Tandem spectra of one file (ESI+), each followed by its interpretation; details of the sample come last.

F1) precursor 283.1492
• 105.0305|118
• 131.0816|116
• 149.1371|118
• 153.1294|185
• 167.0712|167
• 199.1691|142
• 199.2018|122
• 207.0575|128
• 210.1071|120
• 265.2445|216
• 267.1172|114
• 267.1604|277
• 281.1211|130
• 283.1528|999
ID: No formula scored well. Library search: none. tR 139 s.

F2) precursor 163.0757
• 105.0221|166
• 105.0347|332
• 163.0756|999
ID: C10H11O2+; most likely C10H10O2 as [M+H]+. No structure assigned. A better scan would help confirm this. (p = 0.78). tR 127 s.
Possible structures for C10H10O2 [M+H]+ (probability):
Benzoylacetone, CC(=O)CC(=O)c1ccccc1 (0.28)
Allyl benzoate, C=CCOC(=O)c1ccccc1 (0.09)
[6-(2-methoxyethenyl)cyclohexa-2,4-dien-1-ylidene]methanone, COC=CC1C=CC=CC1=C=O (0.05)
none of these (0.58)

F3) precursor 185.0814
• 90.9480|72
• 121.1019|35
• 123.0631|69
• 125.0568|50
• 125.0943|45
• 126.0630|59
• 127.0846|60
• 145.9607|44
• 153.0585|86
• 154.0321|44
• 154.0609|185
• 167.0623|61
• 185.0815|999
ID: Best ion formula, uncertain: C9H13O4+. Possibly formed in the source. tR 134 s.

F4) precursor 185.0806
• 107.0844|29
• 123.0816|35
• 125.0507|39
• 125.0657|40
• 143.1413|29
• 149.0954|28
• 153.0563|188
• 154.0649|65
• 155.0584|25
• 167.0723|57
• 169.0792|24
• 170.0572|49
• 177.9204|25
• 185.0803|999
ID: Neutral losses: CH4O to 153.0563. Best ion formula, uncertain: C9H13O4+. Possibly formed in the source. tR 131 s.

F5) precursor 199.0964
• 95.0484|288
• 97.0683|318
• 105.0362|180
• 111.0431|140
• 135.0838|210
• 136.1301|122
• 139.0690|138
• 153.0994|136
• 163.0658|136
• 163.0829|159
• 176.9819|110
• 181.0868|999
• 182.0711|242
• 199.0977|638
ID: Neutral losses: H2O to 181.0868. Best ion formula, uncertain: C10H15O4+. tR 128 s.

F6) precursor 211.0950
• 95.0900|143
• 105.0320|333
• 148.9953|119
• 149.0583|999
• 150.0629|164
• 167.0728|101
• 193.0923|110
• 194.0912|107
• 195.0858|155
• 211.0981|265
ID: [M+H]+ of C11H14O4, probably 2-(2-Hydroxyethoxy)ethyl benzoate, O=C(OCCOCCO)c1ccccc1. Class: Benzene and substituted derivatives. A better scan would help confirm this. (p = 0.76). tR 122 s.
Possible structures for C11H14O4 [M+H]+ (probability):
2-(2-Hydroxyethoxy)ethyl benzoate, O=C(OCCOCCO)c1ccccc1 (0.76)
none of these (0.24)

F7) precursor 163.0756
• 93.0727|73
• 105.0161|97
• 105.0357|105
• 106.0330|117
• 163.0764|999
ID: Best ion formula, uncertain: C10H11O2+. A better scan would help confirm this. tR 122 s.

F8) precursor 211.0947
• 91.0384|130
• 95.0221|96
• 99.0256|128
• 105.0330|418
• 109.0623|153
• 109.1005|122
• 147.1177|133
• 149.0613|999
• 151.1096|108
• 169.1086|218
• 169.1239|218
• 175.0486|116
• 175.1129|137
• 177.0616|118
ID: Small ions: 91.0384 C3H7O3+. Tentative formulas, best first: C11H15O4+ 0.26. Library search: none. tR 138 s.

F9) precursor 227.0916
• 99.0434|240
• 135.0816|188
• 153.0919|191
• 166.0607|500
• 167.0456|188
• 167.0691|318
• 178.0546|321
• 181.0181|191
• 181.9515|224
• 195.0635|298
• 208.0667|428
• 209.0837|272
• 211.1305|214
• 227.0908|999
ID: Neutral losses: C2H2O3 to 153.0919. The ion is C11H15O5+. A better scan would help confirm this. tR 135 s.

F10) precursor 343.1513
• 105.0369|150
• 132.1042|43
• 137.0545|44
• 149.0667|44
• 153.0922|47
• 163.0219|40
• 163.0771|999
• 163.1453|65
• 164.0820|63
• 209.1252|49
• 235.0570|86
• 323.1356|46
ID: [M+H]+ of C20H22O5; best candidate, uncertain: Di(propylene glycol) dibenzoate, CC(COCC(C)OC(=O)c1ccccc1)OC(=O)c1ccccc1. (p = 0.52). tR 124 s.
Possible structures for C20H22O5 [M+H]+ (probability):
Di(propylene glycol) dibenzoate, CC(COCC(C)OC(=O)c1ccccc1)OC(=O)c1ccccc1 (0.52)
2-(2-benzoyloxypropoxy)propyl benzoate, CC(COC(=O)c1ccccc1)OCC(C)OC(=O)c1ccccc1 (0.04)
none of these (0.44)

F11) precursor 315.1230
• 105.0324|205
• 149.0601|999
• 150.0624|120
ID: [M+H]+ of C18H18O5, probably Diethylene glycol dibenzoate, O=C(OCCOCCOC(=O)c1ccccc1)c1ccccc1. (p = 0.83). tR 117 s.
Possible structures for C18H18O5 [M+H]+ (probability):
Diethylene glycol dibenzoate, O=C(OCCOCCOC(=O)c1ccccc1)c1ccccc1 (0.83)
none of these (0.17)

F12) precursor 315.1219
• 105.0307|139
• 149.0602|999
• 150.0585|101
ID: [M+H]+ of C18H18O5, probably Diethylene glycol dibenzoate, O=C(OCCOCCOC(=O)c1ccccc1)c1ccccc1. A better scan would help confirm this. (p = 0.86). tR 118 s.
Possible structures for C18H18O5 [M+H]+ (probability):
Diethylene glycol dibenzoate, O=C(OCCOCCOC(=O)c1ccccc1)c1ccccc1 (0.86)
none of these (0.14)

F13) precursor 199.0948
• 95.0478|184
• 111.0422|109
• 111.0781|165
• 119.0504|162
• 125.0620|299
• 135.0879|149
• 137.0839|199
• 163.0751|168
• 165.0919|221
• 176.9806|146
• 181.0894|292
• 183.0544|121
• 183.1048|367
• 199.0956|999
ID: Neutral losses: 2 H2O to 163.0751. Best ion formula, uncertain: C10H15O4+. A better scan would help confirm this. Some main peaks are unassigned, so the spectrum may be mixed. tR 117 s.

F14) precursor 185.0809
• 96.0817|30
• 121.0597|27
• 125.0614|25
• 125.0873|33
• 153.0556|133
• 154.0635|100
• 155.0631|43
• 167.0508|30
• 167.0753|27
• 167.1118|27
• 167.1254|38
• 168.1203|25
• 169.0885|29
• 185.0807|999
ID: Neutral losses: CH4O to 153.0556, C2H4O2 to 125.0614. Assigned ions: 153.0556 C8H9O3+, 125.0614 C7H9O2+. The ion is C9H13O4+. Possibly formed in the source. tR 135 s.

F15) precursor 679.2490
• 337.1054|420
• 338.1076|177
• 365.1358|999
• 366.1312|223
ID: Best ion formula, uncertain: C35H35N8O5S+. A better scan would help confirm this. (p = 0.53). tR 127 s.
Possible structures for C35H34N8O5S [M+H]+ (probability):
[C-]#[N+]C(=Cc1cc2c(s1)-c1ccc(N(C)CCOC(=O)NCc3ccc(COc4nc(N)nc5nc[nH]c45)cc3)cc1C2(C)C)C(=O)OC (0.17)
COC(=O)C(C#N)=Cc1cc2c(s1)-c1ccc(N(C)CCOC(=O)NCc3ccc(COc4nc(N)nc5nc[nH]c45)cc3)cc1C2(C)C (0.05)
none of these (0.78)

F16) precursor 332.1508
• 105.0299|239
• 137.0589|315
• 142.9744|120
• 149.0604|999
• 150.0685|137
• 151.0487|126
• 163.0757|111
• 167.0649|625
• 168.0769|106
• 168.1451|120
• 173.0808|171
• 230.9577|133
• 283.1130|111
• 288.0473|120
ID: Best ion formula, uncertain: C18H22NO5+. A better scan would help confirm this. (p = 0.83). tR 134 s.

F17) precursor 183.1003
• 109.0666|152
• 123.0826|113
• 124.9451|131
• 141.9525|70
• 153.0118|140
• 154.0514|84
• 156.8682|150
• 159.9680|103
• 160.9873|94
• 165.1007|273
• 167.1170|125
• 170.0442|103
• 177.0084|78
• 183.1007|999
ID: Best ion formula, uncertain: C10H15O3+. A better scan would help confirm this. tR 128 s.

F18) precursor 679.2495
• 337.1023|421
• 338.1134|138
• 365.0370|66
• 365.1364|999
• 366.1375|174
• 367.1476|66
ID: Best ion formula, uncertain: C35H35N8O5S+. A better scan would help confirm this. (p = 0.60). tR 128 s.
Possible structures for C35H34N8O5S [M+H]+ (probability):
[C-]#[N+]C(=Cc1cc2c(s1)-c1ccc(N(C)CCOC(=O)NCc3ccc(COc4nc(N)nc5nc[nH]c45)cc3)cc1C2(C)C)C(=O)OC (0.21)
COC(=O)C(C#N)=Cc1cc2c(s1)-c1ccc(N(C)CCOC(=O)NCc3ccc(COc4nc(N)nc5nc[nH]c45)cc3)cc1C2(C)C (0.06)
none of these (0.73)

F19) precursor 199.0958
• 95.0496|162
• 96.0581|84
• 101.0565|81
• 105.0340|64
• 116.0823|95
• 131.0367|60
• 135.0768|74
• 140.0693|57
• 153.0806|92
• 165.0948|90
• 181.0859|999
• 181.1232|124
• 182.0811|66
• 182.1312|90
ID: Neutral losses: H2O to 181.0859. Fragment formulas: 181.0859 C10H13O3+, 105.0340 C7H5O+, 95.0496 C6H7O+. C10H15O4+; most likely C10H14O4 as [M+H]+. No structure assigned. (p = 0.72). tR 130 s.
Possible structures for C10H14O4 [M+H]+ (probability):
O=C(O)C1(C2CCC(O)=C(O)C2)CC1 (0.07)
4-(hydroxymethyl)-2-(2-methylpropyl)furan-3-carboxylic acid, CC(C)Cc1occ(CO)c1C(=O)O (0.04)
1-(8-hydroxy-1,4-dioxaspiro[4.5]dec-7-en-7-yl)ethanone, CC(=O)C1=C(O)CCC2(C1)OCCO2 (0.04)
none of these (0.85)

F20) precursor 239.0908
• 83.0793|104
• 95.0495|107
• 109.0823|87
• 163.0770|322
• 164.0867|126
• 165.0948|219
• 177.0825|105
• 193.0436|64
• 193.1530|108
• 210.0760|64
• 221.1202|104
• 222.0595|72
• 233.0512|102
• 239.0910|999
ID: Best ion formula, uncertain: C12H15O5+. A better scan would help confirm this. tR 138 s.

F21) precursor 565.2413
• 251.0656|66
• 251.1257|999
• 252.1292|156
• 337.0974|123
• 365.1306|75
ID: Best ion formula, uncertain: C30H38NaO9+. (p = 0.57). tR 138 s.

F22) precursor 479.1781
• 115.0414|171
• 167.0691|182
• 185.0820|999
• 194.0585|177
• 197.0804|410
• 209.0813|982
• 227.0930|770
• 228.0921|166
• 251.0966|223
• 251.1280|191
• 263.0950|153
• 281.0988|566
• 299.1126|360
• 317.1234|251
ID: Neutral losses: C6H10O5 to 317.1234, C6H12O6 to 299.1126. [M+H]+ of C20H30O13; probably Kelampayoside A, COc1cc(OC2OC(COC3OCC(O)(CO)C3O)C(O)C(O)C2O)cc(OC)c1OC or a near isomer. Class: Organooxygen compounds. (p = 0.86). tR 133 s.
Possible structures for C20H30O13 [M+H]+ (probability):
Kelampayoside A, COc1cc(OC2OC(COC3OCC(O)(CO)C3O)C(O)C(O)C2O)cc(OC)c1OC (0.23)
COc1cc(OC2OC(COC3OCC(O)C(O)C3O)C(O)C(O)C2O)cc(OC)c1OC (0.03)
none of these (0.74)

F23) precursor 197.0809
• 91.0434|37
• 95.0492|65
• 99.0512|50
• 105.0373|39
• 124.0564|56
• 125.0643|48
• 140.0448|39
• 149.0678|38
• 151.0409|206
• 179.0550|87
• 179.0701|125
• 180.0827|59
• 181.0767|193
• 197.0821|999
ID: Neutral losses: H2O to 179.0701, C2H6O to 151.0409. Best ion formula, uncertain: C10H13O4+. tR 133 s.

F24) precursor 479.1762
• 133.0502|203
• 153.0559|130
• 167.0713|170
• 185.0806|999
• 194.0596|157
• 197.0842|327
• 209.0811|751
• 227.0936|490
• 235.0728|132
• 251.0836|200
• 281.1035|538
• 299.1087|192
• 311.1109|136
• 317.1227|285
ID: Neutral losses: C6H10O5 to 317.1227. Fragments: 317.1227 C14H21O8+, 281.1035 C14H17O6+, 227.0936 C11H15O5+, 209.0811 C11H13O4+, 185.0806 C9H13O4+, 133.0502 C5H9O4+. [M+H]+ of C20H30O13; probably Kelampayoside A, COc1cc(OC2OC(COC3OCC(O)(CO)C3O)C(O)C(O)C2O)cc(OC)c1OC or a near isomer. Class: Organooxygen compounds. (p = 0.86). tR 134 s.
Possible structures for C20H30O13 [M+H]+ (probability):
Kelampayoside A, COc1cc(OC2OC(COC3OCC(O)(CO)C3O)C(O)C(O)C2O)cc(OC)c1OC (0.23)
COc1cc(OC2OC(COC3OCC(O)C(O)C3O)C(O)C(O)C2O)cc(OC)c1OC (0.03)
none of these (0.74)

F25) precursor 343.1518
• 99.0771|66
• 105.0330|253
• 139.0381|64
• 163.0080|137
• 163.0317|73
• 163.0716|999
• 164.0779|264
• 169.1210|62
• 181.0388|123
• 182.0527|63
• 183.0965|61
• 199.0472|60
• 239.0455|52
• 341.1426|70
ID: Fragments: 169.1210 C10H17O2+, 139.0381 C7H7O3+, 105.0330 C7H5O+. Best ion formula, uncertain: C20H23O5+. Some main peaks are unassigned, so the spectrum may be mixed. tR 123 s.

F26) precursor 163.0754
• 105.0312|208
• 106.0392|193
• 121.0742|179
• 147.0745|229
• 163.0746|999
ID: The ion is C10H11O2+. A better scan would help confirm this. tR 126 s.

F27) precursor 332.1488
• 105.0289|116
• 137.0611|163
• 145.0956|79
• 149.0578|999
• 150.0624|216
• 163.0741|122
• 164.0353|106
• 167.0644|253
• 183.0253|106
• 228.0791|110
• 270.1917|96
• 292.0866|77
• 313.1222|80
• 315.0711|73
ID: Assigned ions: 228.0791 C17H10N+, 164.0353 C8H6NO3+, 163.0741 C10H11O2+, 137.0611 C8H9O2+. Best ion formula, uncertain: C18H22NO5+. Some main peaks are unassigned, so the spectrum may be mixed. tR 131 s.

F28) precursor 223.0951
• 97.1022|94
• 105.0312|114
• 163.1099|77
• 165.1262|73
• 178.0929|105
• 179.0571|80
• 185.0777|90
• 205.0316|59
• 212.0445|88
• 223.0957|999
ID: Best ion formula, uncertain: C12H15O4+. A better scan would help confirm this. tR 128 s.

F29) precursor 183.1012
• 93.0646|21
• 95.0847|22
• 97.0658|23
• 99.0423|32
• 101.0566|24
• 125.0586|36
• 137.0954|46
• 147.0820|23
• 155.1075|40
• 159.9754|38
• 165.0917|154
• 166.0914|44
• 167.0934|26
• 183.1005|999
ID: Neutral losses: H2O to 165.0917, CO to 155.1075, 2 H2O to 147.0820, CH2O2 to 137.0954. Assigned ions: 165.0917 C10H13O2+, 155.1075 C9H15O2+, 137.0954 C9H13O+, 125.0586 C7H9O2+. Best ion formula, uncertain: C10H15O3+. (p = 0.81). tR 116 s.

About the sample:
Organism or sample type: Homo sapiens
MS platform: maXis
Material: skin swab
Method: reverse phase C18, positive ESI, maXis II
Extract: 80% methanol
Treatment: decomposition of donor body outdoors
Clinical group: deceased
Project: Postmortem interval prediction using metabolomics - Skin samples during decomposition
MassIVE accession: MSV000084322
